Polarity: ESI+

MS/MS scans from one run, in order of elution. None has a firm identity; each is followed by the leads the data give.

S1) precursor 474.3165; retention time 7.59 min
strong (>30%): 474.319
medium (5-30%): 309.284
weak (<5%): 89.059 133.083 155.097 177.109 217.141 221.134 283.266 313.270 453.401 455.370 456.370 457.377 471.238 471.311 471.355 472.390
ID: Fragments with one fitting formula: 89.059 C4H9O2+. Formula: undetermined. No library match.

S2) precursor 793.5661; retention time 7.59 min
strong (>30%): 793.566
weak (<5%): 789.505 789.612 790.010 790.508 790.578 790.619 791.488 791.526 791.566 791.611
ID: Best ion formula, uncertain: C40H82NaO13+. This ion alone may not settle the call.

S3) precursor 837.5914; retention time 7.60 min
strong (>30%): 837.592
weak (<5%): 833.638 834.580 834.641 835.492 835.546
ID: Best ion formula, uncertain: C42H86NaO14+. This ion alone may not settle the call.

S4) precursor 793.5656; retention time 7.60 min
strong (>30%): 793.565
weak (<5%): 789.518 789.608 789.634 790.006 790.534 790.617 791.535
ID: Best ion formula, uncertain: C40H82NaO13+. This ion alone may not settle the call.

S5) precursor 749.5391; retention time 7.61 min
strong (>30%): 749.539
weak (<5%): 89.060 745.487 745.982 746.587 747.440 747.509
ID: Best ion formula, uncertain: C38H78NaO12+. This ion alone may not settle the call.

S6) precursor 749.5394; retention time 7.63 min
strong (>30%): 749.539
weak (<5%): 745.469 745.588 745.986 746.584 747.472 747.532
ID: Best ion formula, uncertain: C38H78NaO12+. This ion alone may not settle the call.

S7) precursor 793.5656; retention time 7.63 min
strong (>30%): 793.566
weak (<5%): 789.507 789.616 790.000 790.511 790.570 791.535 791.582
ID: Best ion formula, uncertain: C40H82NaO13+. This ion alone may not settle the call.

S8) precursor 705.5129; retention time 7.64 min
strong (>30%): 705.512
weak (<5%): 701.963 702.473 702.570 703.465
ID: Best ion formula, uncertain: C36H74NaO11+. This ion alone may not settle the call.

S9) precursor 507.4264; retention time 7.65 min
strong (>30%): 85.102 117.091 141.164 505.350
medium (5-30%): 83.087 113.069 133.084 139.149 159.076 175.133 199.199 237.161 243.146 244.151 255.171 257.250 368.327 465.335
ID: Best ion formula, uncertain: C28H59O7+. This scan alone may not settle the call. Much of the strong signal is not assigned to this ion.

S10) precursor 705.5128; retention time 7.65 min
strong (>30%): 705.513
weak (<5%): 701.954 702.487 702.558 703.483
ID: Best ion formula, uncertain: C36H74NaO11+. This ion alone may not settle the call.

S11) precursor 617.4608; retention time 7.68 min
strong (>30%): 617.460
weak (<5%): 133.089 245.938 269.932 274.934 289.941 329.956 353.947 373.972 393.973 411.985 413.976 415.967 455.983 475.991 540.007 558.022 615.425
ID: Best ion formula, uncertain: C32H66NaO9+. This ion alone may not settle the call.

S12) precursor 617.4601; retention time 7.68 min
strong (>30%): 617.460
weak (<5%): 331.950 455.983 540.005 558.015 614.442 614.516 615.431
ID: Best ion formula, uncertain: C32H66NaO9+. This ion alone may not settle the call.

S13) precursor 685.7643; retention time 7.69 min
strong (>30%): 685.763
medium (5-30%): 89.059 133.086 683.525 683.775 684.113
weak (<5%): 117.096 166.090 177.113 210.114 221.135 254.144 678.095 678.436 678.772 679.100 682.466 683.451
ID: Fragments with one fitting formula: 133.086 C6H13O3+, 89.059 C4H9O2+. Formula: undetermined. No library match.

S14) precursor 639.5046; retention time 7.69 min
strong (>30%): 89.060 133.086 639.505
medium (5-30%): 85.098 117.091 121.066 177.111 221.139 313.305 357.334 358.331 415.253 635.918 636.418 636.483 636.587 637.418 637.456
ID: Likely formula C34H70O10 ([M+H]+, ion C34H71O10+).

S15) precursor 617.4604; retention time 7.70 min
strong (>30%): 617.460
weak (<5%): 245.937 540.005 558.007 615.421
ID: Best ion formula, uncertain: C32H66NaO9+. This ion alone may not settle the call.

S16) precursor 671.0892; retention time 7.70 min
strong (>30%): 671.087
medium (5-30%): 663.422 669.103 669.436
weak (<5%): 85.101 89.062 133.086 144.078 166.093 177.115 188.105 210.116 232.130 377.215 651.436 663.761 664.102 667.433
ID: Fragments with one fitting formula: 133.086 C6H13O3+, 85.101 C6H13+. Formula: undetermined. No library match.

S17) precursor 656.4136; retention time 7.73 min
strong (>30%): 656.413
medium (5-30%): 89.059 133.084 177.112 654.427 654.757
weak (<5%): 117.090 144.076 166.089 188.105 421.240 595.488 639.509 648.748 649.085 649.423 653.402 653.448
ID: Fragments with one fitting formula: 144.076 C5H10N3O2+, 89.059 C4H9O2+. Formula: undetermined. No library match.

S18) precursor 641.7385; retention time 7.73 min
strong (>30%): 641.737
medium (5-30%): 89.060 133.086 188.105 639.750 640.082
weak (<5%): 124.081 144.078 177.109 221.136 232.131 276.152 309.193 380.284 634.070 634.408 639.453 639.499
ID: Fragments with one fitting formula: 133.086 C6H13O3+, 89.060 C4H9O2+. Formula: undetermined. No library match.

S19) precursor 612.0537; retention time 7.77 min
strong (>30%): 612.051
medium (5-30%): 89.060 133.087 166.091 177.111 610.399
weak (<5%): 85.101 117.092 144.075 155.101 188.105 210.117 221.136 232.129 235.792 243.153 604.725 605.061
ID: Fragments with one fitting formula: 117.092 C6H13O2+, 85.101 C6H13+. Formula: undetermined. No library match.

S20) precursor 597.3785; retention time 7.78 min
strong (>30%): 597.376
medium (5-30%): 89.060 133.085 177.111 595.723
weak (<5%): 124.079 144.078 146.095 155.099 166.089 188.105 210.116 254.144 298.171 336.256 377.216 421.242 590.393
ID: Fragments with one fitting formula: 89.060 C4H9O2+. Formula: undetermined. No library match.

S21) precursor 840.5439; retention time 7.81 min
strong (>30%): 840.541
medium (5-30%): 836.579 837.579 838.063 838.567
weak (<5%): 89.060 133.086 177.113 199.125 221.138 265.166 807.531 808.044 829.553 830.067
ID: Fragments with one fitting formula: 133.086 C6H13O3+, 89.060 C4H9O2+. Formula: undetermined. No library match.

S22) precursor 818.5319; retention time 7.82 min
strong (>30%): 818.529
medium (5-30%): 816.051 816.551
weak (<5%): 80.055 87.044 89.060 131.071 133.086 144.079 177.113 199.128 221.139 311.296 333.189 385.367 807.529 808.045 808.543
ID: Best ion formula, uncertain: C46H77NO9P+. This scan alone may not settle the call.

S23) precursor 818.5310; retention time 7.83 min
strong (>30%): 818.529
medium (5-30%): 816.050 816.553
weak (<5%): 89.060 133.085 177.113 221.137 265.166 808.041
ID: Best ion formula, uncertain: C46H77NO9P+. This scan alone may not settle the call.

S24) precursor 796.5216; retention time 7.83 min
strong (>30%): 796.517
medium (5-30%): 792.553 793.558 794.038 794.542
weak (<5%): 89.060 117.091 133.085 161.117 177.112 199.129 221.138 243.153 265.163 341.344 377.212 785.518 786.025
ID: Fragments with one fitting formula: 161.117 C8H17O3+, 117.091 C6H13O2+, 89.060 C4H9O2+. Formula: undetermined. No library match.

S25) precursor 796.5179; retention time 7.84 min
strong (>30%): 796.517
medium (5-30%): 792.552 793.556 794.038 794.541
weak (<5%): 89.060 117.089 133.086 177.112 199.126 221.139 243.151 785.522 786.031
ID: Fragments with one fitting formula: 133.086 C6H13O3+, 89.060 C4H9O2+. Formula: undetermined. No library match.
